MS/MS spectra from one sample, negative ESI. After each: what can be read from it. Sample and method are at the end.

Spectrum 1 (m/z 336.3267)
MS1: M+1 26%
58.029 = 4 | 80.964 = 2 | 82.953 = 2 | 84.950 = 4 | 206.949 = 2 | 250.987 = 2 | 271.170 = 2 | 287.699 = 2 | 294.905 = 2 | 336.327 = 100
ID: Ion formula probably C22H42NO-. This scan alone may not settle the call. Elutes at 1.5 min. CE 35.

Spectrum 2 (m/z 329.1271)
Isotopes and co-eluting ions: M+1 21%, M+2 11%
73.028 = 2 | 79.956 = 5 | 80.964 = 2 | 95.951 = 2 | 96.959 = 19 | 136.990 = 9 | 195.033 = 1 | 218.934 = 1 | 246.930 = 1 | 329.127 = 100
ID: C12H25O8S-; most likely C12H26O8S as [M-H]-. No structure assigned. Elutes at 1.5 min. CE 35.

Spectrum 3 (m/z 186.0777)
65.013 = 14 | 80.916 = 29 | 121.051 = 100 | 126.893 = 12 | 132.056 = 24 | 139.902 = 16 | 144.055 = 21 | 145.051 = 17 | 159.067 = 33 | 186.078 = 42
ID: Ion formula C9H8N5-; adduct and structure open. This scan alone may not settle the call. Elutes at 1.6 min. CE 35.

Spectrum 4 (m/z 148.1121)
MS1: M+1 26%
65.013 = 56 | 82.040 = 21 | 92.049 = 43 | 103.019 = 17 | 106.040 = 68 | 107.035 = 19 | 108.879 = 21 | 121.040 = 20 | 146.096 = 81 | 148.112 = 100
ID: Losses from the precursor: C4H8 to 92.049. Elutes at 1.6 min. CE 35.

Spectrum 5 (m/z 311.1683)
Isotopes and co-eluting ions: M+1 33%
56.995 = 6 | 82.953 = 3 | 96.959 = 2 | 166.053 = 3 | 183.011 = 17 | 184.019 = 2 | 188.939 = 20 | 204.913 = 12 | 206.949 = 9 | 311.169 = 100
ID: C17H27O3S-; most likely C17H28O3S as [M-H]-. No structure assigned. Elutes at 1.6 min. CE 35.

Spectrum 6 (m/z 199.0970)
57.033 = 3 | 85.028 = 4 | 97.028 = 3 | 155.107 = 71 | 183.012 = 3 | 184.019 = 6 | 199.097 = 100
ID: Ion formula C10H15O4-; adduct and structure open. This scan alone may not settle the call. The spectrum may be mixed. Elutes at 1.6 min. CE 35.

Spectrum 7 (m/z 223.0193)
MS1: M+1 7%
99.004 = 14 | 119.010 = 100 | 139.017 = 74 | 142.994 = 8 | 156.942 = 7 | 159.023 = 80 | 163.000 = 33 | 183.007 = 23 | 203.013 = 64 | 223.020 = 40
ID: Ion formula probably C6H5F6O2-. Elutes at 1.7 min. CE 35.

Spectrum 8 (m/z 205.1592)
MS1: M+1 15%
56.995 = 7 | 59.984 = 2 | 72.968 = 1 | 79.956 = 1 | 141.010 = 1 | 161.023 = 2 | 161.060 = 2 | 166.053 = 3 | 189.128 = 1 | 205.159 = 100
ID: Ion formula probably C14H21O-. Possibly formed in the source. Elutes at 1.7 min. CE 35.

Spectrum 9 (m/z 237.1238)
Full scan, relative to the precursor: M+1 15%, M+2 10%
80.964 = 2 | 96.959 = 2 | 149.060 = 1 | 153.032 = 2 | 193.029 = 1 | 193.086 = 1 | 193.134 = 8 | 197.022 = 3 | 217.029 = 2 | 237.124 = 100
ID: Ion formula probably C12H17N2O3-. Elutes at 1.8 min. CE 35.

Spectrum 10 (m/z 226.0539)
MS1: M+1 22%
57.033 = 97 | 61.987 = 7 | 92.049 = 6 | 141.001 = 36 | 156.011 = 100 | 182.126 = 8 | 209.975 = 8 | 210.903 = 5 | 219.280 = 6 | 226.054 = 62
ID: Ion formula probably C10H12NO3S-. This spectrum alone may not be enough to confirm it. Elutes at 1.8 min. CE 35.

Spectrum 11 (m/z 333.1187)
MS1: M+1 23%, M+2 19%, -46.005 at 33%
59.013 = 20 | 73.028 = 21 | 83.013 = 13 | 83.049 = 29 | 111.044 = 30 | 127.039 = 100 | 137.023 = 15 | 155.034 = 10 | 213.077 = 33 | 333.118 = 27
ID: Ion formula C14H21O9-; adduct and structure open. Elutes at 1.9 min. CE 35.

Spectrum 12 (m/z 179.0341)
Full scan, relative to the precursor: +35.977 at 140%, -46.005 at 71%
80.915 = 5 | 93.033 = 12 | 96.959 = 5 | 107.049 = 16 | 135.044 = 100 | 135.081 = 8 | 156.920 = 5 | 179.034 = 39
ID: Losses from the precursor: CO2 to 135.044, C3H2O3 to 93.033. Elutes at 1.9 min. CE 35.

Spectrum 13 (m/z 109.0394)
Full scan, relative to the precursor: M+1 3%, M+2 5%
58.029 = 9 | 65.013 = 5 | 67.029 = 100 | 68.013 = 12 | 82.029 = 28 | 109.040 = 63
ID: Losses from the precursor: HCN to 82.029, C2H2O to 67.029. Elutes at 1.9 min. CE 35.

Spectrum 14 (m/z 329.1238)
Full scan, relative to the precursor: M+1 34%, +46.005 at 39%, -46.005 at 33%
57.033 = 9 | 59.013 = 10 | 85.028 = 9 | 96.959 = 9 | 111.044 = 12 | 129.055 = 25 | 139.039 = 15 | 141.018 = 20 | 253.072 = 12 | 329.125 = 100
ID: Ion formula probably C15H21O8-. Elutes at 2.0 min. CE 35.

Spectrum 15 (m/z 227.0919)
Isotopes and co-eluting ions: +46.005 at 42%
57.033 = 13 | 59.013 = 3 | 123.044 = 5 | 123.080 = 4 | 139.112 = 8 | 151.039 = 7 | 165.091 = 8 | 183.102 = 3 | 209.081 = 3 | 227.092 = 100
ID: Ion formula probably C11H15O5-. Elutes at 2.0 min. CE 35.

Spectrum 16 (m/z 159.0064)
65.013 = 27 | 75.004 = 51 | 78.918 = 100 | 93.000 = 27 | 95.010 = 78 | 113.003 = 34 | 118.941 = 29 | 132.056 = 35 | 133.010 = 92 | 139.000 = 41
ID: Ion formula C7H4NaO3-; adduct and structure open. Another ion of the same compound would help confirm this. Much of the strong signal is not assigned to this ion. The spectrum may be mixed. Elutes at 2.0 min. CE 35.

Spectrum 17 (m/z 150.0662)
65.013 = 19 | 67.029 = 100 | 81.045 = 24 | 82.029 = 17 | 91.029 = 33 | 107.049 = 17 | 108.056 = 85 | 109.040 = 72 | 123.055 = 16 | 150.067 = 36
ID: Losses from the precursor: HCN to 123.055, C2H2O to 108.056. Elutes at 2.0 min. CE 35.

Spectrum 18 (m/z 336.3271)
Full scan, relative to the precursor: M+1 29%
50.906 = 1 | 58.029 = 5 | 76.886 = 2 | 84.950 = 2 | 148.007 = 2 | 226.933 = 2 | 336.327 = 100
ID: Ion formula probably C22H42NO-. This scan alone may not settle the call. Elutes at 2.0 min. CE 35.

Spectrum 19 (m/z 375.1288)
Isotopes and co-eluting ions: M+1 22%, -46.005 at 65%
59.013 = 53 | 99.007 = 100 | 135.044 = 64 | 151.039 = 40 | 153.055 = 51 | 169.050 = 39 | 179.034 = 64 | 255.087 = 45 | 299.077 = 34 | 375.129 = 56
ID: Ion formula C16H23O10-; adduct and structure open. Elutes at 2.1 min. CE 35.

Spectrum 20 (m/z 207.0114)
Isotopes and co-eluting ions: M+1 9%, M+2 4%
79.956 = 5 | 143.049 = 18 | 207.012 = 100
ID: Ion formula C10H7O3S-; adduct and structure open. This scan alone may not settle the call. Elutes at 2.1 min. CE 35.

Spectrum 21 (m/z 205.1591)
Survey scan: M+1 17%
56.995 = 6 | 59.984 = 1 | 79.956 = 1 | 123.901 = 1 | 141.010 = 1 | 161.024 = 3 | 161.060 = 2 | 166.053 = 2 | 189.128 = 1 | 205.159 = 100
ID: Ion formula probably C14H21O-. Possibly formed in the source. Elutes at 2.1 min. CE 35.

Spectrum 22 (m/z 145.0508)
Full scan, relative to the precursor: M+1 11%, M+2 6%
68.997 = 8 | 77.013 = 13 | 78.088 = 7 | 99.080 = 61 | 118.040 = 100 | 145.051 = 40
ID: Ion formula probably C6H9O4-. Much of the strong signal is not assigned to this ion. Elutes at 2.1 min. CE 35.

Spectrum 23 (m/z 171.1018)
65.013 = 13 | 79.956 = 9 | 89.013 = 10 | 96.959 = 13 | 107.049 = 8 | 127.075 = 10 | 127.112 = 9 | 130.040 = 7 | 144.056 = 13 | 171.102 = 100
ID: Ion formula C9H15O3-; adduct and structure open. This scan alone may not settle the call. The spectrum may be mixed. Elutes at 2.1 min. CE 35.

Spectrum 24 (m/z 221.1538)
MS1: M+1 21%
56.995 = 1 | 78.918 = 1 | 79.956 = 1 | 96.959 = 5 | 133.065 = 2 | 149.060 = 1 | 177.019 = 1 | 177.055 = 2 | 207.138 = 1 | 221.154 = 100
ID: Ion formula probably C14H21O2-. This scan alone may not settle the call. Elutes at 2.2 min. CE 35.

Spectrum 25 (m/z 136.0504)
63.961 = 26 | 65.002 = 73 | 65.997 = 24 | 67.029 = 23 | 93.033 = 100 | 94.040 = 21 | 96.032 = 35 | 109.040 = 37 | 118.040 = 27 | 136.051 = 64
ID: Losses from the precursor: H2O to 118.040, HCN to 109.040. Elutes at 2.2 min. CE 35.

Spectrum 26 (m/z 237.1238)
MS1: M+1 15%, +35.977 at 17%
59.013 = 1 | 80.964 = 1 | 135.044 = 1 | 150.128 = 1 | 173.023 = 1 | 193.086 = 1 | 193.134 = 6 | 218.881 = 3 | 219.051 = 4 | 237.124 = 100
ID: Ion formula C12H17N2O3-; adduct and structure open. This scan alone may not settle the call. Elutes at 2.2 min. CE 35.

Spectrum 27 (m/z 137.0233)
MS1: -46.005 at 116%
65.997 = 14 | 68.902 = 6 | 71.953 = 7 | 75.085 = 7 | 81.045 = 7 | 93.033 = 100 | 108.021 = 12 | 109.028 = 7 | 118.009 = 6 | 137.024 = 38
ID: Losses from the precursor: CO2 to 93.033. Small ions: 108.021 C4H2N3O-. Elutes at 2.2 min. CE 35.

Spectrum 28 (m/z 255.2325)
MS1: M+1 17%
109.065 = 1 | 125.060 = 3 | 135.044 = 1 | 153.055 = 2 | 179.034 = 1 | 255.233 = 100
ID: C16H31O2-; most likely C16H32O2 as [M-H]-. No structure assigned. Elutes at 2.2 min. CE 35.

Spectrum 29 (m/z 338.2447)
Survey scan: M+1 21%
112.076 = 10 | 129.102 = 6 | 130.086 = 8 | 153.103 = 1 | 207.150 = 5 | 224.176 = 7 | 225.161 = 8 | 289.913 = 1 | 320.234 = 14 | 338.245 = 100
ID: C18H32N3O3-; most likely C18H33N3O3 as [M-H]-. No structure assigned. Elutes at 2.2 min. CE 35.

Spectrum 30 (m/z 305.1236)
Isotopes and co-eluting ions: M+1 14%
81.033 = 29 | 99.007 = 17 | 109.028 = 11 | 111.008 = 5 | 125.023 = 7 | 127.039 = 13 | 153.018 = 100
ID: C13H21O8-; most likely C13H22O8 as [M-H]-. No structure assigned. Elutes at 2.3 min. CE 35.

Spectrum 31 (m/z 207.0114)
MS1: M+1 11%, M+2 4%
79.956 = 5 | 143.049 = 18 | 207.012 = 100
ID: Ion formula C10H7O3S-; adduct and structure open. This scan alone may not settle the call. Elutes at 2.3 min. CE 35.

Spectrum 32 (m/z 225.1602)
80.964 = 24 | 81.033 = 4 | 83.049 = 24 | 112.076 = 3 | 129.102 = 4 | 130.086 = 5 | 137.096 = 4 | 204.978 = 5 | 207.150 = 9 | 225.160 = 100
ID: Ion formula C12H21N2O2-; adduct and structure open. This scan alone may not settle the call. The spectrum may be mixed. Elutes at 2.3 min. CE 35.

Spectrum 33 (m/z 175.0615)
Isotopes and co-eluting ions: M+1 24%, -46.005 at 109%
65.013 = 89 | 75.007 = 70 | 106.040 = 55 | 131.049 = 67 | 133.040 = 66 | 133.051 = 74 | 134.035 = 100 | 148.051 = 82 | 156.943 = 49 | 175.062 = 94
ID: Losses from the precursor: HCN to 148.051, C2H2O to 133.051. Small ions: 133.051 C5H9O4-. Elutes at 2.3 min. CE 35.

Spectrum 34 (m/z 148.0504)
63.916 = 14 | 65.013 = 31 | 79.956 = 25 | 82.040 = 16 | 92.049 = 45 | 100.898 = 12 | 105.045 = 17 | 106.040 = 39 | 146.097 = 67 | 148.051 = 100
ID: Losses from the precursor: C2H2O to 106.040, HNCO to 105.045. Elutes at 2.3 min. CE 35.

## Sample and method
Acquired on: Q Exactive
Setting: Puget Sound seawater, 8 m depth, summer
Dose: 90 nM
Latitude and longitude as deposited: 48.15 N, 123.01 W
Treatment: 13C7,15N-labelled homarine
Material: marine particulate matter on filter
Method: HILIC negative mode DDA
Time: 6 hours
Title: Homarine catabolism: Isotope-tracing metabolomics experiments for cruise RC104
